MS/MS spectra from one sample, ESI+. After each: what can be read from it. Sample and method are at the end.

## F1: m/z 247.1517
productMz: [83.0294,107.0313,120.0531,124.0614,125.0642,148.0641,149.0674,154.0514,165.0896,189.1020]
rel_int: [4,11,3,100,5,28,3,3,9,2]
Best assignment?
No confident formula. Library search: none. Elutes at 413 s.

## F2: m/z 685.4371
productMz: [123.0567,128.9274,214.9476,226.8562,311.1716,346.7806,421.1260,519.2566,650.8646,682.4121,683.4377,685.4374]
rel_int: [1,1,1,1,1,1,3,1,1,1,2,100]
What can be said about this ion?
Composition C42H63NaO4P+; not identified further. Another ion of the same compound would help confirm this. Elutes at 412 s.

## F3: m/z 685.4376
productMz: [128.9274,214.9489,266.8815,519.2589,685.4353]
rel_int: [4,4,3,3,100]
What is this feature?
Tentative composition C42H63NaO4P+. A better scan would help confirm this. Elutes at 388 s.

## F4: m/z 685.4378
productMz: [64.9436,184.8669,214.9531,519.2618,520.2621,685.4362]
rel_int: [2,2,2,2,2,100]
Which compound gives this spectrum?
Tentative composition C42H63NaO4P+. A better scan would help confirm this. Elutes at 394 s.

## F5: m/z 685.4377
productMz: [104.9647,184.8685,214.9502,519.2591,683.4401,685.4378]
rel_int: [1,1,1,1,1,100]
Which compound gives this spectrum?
Composition C42H63NaO4P+; not identified further. Another ion of the same compound would help confirm this. Elutes at 447 s.

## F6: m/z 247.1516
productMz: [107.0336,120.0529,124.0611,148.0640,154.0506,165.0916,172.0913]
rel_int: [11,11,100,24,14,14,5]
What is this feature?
No confident formula. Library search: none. Elutes at 364 s.

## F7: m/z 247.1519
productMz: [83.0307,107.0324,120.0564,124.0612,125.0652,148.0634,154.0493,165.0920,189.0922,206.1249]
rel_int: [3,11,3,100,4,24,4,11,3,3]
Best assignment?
No confident formula. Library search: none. Elutes at 404 s.

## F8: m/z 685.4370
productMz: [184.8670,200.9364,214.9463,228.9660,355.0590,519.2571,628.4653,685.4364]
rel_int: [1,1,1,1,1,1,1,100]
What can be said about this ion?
Composition C42H63NaO4P+; not identified further. Another ion of the same compound would help confirm this. Elutes at 414 s.

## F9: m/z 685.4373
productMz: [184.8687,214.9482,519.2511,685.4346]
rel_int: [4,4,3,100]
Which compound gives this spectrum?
Tentative composition C42H63NaO4P+. A better scan would help confirm this. Elutes at 389 s.

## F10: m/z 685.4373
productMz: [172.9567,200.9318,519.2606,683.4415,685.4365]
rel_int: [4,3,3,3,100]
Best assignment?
Tentative composition C42H63NaO4P+. A better scan would help confirm this. Elutes at 391 s.

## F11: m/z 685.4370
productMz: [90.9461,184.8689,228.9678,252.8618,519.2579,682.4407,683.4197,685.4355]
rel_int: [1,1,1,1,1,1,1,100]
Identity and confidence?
Composition C42H63NaO4P+; not identified further. Another ion of the same compound would help confirm this. Elutes at 417 s.

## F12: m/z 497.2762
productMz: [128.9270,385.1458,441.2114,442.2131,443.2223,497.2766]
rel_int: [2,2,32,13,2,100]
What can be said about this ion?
Tentative composition C26H34N8NaO+. A better scan would help confirm this. Elutes at 342 s.
Assigned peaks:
  441.2114 = C22H26N8NaO+ loss of C4H8
  497.2766 = C26H34N8NaO+ precursor

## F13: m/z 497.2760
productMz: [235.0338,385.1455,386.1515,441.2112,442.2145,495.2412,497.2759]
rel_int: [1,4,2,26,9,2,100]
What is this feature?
Tentative composition C26H34N8NaO+. A better scan would help confirm this. Elutes at 343 s.
Assigned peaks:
  441.2112 = C22H26N8NaO+ loss of C4H8
  497.2759 = C26H34N8NaO+ precursor

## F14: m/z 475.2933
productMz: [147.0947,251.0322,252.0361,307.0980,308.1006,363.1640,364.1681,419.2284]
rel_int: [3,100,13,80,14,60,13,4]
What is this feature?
Tentative composition C26H35N8O+. Another ion of the same compound would help confirm this. Much of the strong signal is not assigned to this ion. Elutes at 341 s.

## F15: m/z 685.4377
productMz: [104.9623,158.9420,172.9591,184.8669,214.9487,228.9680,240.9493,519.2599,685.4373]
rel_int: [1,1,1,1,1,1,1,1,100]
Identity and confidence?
Tentative composition C37H67O7P2+. A better scan would help confirm this. Elutes at 441 s.

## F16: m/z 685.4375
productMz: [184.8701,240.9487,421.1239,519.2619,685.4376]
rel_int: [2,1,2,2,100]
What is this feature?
Tentative composition C42H63NaO4P+. Another ion of the same compound would help confirm this. Elutes at 411 s.

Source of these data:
Organism listed for the study: Skin microbe isolates
Mass spectrometer: impact HD
Extract: SPE HLB, 100% MeOH elution
Setting: human skin isolate
Material: culture extract of skin isolate
Medium: TSB
Data set: Human Skin Microbiome Isolates
Accession: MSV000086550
